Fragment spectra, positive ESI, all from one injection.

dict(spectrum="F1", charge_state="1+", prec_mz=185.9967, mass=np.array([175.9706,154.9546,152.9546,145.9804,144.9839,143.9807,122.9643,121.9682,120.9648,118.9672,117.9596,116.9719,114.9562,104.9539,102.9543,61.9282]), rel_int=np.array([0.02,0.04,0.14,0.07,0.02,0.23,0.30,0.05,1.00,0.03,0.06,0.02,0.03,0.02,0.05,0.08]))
Likely inorganic or metal-containing ion. Observed at 6.0 min.

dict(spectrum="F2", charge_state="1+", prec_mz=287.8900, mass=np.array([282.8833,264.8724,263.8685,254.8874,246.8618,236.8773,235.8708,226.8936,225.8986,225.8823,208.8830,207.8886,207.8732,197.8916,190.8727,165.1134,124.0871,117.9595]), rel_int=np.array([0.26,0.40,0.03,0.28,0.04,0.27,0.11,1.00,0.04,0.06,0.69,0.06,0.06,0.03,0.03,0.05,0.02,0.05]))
Likely inorganic or metal-containing ion. Observed at 5.9 min.

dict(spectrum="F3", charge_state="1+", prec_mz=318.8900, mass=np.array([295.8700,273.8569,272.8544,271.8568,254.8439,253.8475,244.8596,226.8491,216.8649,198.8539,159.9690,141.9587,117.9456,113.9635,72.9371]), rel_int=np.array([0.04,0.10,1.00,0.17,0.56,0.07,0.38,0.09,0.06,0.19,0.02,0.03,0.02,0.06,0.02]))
Likely inorganic or metal-containing ion. Observed at 5.9 min.

dict(spectrum="F4", charge_state="1+", prec_mz=565.5659, mass=np.array([565.5686,327.3372,311.3118,310.3096,309.3261,299.3045,283.2818,282.2785,281.2948]), rel_int=np.array([0.03,0.10,0.08,0.95,0.26,0.18,0.03,1.00,0.27]), ion=["C36H73N2O2+ (precursor)","C20H43N2O+","","C20H40NO+","C20H41N2+","C18H39N2O+","","C18H36NO+","C18H37N2+"])
Tentatively N-[2-(hexadecanoylamino)ethyl]octadecanamide, CCCCCCCCCCCCCCCCCC(=O)NCCNC(=O)CCCCCCCCCCCCCCC or a related isomer (C36H72N2O2, [M+H]+). Likely class: Fatty Acyls. Observed at 5.7 min.
Possible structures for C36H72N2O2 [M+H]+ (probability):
N-[2-(hexadecanoylamino)ethyl]octadecanamide, CCCCCCCCCCCCCCCCCC(=O)NCCNC(=O)CCCCCCCCCCCCCCC (0.43)
none of these (0.57)

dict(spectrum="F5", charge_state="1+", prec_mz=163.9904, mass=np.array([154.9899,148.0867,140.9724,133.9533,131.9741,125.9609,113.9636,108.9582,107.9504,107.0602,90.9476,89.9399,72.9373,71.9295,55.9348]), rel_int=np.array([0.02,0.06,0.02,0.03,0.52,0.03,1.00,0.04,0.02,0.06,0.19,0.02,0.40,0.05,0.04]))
Likely inorganic or metal-containing ion. Observed at 5.9 min.

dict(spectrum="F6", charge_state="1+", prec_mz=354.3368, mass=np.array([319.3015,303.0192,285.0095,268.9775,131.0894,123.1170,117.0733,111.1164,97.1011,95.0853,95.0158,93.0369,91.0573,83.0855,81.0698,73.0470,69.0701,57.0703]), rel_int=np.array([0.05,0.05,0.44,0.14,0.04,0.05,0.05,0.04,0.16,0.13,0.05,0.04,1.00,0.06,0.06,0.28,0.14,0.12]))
Ion C22H44NO2+, likely [M+NH4]+ of C22H40O2; structure open. Some main peaks are unassigned, so the spectrum may be mixed. Observed at 2.8 min.

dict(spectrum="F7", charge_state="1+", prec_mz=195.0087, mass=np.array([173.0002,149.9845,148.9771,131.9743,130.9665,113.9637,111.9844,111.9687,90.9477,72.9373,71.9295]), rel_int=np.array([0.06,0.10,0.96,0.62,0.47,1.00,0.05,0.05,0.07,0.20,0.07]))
Likely inorganic or metal-containing ion. Observed at 3.4 min.

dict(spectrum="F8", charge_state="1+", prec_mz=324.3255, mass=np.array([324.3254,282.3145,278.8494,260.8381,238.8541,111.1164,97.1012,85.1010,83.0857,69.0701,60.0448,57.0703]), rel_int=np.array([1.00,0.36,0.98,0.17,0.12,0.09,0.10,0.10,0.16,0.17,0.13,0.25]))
Neutral losses: C2H2O to 282.3145. No formula scored well. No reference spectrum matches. Observed at 5.9 min.

dict(spectrum="F9", charge_state="1+", prec_mz=547.3983, mass=np.array([323.1490,306.1404,305.1378,211.0237,193.0129,113.1325,71.0858,57.0703]), rel_int=np.array([0.05,0.06,0.72,0.03,1.00,0.07,0.34,0.27]), ion=["C17H23O6+","","C17H21O5+","","C9H5O5+","C8H17+","C5H11+","C4H9+"])
Ion C33H55O6+, likely [M+H]+ of C33H54O6; structure open. Likely class: Benzene and substituted derivatives. Observed at 3.7 min.
Possible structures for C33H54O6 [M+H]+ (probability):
Tris(2-ethylhexyl)trimellitate, CCCCC(CC)COC(=O)c1ccc(C(=O)OCC(CC)CCCC)c(C(=O)OCC(CC)CCCC)c1 (0.30)
tris(6-methylheptyl) benzene-1,2,4-tricarboxylate, CC(C)CCCCCOC(=O)c1ccc(C(=O)OCCCCCC(C)C)c(C(=O)OCCCCCC(C)C)c1 (0.12)
trioctyl benzene-1,2,4-tricarboxylate, CCCCCCCCOC(=O)c1ccc(C(=O)OCCCCCCCC)c(C(=O)OCCCCCCCC)c1 (0.11)
tris(2-ethylhexyl) benzene-1,2,3-tricarboxylate, CCCCC(CC)COC(=O)c1cccc(C(=O)OCC(CC)CCCC)c1C(=O)OCC(CC)CCCC (0.04)
tris(6-methylheptyl) benzene-1,2,3-tricarboxylate, CC(C)CCCCCOC(=O)c1cccc(C(=O)OCCCCCC(C)C)c1C(=O)OCCCCCC(C)C (0.04)
none of these (0.39)

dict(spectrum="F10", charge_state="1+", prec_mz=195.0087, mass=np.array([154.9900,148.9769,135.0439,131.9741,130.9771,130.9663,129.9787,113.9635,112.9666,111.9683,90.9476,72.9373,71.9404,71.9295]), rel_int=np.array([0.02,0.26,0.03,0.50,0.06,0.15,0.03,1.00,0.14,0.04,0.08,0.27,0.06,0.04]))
Likely inorganic or metal-containing ion. Observed at 5.9 min.

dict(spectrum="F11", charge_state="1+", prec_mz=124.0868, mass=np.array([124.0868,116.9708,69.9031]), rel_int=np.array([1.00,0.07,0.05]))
Best ion formula, uncertain: C6H10N3+. This scan alone may not settle the call. Observed at 3.9 min.

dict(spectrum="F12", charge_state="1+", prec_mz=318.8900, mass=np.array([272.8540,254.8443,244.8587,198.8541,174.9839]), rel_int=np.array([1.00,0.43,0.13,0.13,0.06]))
Likely inorganic or metal-containing ion. Observed at 2.3 min.

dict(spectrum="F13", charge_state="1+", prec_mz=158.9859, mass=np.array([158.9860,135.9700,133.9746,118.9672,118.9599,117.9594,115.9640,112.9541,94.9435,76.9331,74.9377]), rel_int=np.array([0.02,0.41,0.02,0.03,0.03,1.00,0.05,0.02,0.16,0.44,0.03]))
Likely inorganic or metal-containing ion. Observed at 5.9 min.

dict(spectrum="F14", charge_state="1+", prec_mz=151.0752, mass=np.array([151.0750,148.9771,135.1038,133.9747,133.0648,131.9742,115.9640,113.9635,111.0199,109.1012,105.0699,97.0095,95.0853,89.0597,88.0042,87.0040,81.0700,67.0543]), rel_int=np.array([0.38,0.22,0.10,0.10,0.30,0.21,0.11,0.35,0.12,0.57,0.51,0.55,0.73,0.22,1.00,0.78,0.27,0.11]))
Ion formula C9H11O2+; adduct and structure open. This scan alone may not settle the call. Observed at 2.6 min.

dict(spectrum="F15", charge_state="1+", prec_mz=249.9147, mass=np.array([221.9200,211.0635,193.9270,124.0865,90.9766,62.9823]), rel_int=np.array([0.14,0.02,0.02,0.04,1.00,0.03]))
Likely inorganic or metal-containing ion. Observed at 5.8 min.

dict(spectrum="F16", charge_state="1+", prec_mz=537.5344, mass=np.array([299.3047,283.2819,282.2784,281.2943]), rel_int=np.array([0.15,0.07,1.00,0.26]), ion=["C18H39N2O+","","C18H36NO+","C18H37N2+"])
Tentatively N-[2-(hexadecanoylamino)ethyl]hexadecanamide, CCCCCCCCCCCCCCCC(=O)NCCNC(=O)CCCCCCCCCCCCCCC or a related isomer (C34H68N2O2, [M+H]+). Observed at 3.8 min.
Possible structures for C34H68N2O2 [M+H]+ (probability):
N-[2-(hexadecanoylamino)ethyl]hexadecanamide, CCCCCCCCCCCCCCCC(=O)NCCNC(=O)CCCCCCCCCCCCCCC (0.40)
none of these (0.60)

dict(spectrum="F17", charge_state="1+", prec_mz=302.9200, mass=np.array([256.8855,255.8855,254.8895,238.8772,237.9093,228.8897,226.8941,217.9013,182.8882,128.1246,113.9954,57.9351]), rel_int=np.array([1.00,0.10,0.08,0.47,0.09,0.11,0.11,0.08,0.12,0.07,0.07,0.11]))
Likely inorganic or metal-containing ion. Observed at 6.0 min.

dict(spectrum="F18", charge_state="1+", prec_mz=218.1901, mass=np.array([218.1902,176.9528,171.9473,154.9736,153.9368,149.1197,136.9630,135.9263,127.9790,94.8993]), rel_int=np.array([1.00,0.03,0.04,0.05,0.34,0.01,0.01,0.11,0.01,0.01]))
Likely inorganic or metal-containing ion. Observed at 2.6 min.

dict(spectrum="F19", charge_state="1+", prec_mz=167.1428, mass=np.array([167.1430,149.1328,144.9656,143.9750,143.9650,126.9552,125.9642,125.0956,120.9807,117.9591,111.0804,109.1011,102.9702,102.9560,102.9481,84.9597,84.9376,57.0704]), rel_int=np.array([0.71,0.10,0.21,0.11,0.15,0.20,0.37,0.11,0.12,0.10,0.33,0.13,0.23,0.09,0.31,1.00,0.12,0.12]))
Likely inorganic or metal-containing ion. Observed at 2.3 min.

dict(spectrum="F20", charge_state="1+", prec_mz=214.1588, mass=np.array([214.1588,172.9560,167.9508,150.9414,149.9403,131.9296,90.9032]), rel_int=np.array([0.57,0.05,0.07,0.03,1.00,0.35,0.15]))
Likely inorganic or metal-containing ion. Observed at 2.7 min.

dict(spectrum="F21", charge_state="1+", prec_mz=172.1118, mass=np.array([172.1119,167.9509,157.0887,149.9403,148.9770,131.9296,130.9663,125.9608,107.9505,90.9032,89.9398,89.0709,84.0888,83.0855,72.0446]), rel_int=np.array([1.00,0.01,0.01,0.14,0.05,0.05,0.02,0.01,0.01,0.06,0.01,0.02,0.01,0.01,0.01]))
Best ion formula, uncertain: C12H14N+. This spectrum alone may not be enough to confirm it. Observed at 2.6 min.

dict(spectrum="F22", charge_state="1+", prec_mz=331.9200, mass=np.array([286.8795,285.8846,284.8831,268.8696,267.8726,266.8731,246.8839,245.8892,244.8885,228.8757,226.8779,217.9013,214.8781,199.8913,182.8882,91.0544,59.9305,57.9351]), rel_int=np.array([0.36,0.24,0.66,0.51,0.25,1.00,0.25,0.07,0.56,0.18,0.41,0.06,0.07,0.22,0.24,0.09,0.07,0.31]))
Likely inorganic or metal-containing ion. Observed at 6.0 min.

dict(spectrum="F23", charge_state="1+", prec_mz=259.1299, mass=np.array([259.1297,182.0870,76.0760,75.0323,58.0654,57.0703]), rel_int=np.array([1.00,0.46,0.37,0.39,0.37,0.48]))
Best ion formula, uncertain: C14H20NaO3+. Another ion of the same compound would help confirm this. Observed at 2.4 min.

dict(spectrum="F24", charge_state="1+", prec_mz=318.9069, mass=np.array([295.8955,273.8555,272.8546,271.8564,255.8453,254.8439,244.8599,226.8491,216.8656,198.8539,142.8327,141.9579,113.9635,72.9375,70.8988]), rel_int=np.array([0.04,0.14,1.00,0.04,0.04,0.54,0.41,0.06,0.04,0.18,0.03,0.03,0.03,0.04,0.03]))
Likely inorganic or metal-containing ion. Observed at 5.9 min.

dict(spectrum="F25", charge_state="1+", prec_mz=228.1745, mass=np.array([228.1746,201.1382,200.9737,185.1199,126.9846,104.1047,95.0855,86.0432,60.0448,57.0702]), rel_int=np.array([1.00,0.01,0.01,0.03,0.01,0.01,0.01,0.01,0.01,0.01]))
Best ion formula, uncertain: C16H22N+. Observed at 2.7 min.

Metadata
MS platform: Q Exactive
Study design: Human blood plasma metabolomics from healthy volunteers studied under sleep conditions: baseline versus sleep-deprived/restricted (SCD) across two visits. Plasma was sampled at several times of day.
Run type: blank
Method: C18 positive mode Q Exactive
Project: ONR Primary - Human-Plasma
